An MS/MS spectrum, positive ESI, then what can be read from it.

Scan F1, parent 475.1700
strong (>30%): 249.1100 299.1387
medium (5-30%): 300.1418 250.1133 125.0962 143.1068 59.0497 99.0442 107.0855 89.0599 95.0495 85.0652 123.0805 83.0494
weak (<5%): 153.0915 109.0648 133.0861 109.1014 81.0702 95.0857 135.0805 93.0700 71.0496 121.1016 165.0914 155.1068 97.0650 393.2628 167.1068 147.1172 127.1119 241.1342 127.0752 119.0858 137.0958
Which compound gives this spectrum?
Losses from the precursor: C6H8O6 to 299.1387. Fragments with one fitting formula: 107.0855 C8H11+, 89.0599 C4H9O2+, 59.0497 C3H7O+. No confident formula. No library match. Retention time: 2.7 min.

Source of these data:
Species: Homo sapiens
MS platform: Q Exactive
Study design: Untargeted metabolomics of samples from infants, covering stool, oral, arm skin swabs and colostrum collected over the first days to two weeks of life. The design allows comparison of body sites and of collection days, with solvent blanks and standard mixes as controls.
Material: feces
Extract: ethanol-water (9:1)
Method: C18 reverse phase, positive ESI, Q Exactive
Time: day 4
Tags: SEED, untargeted metabolomics, fecal
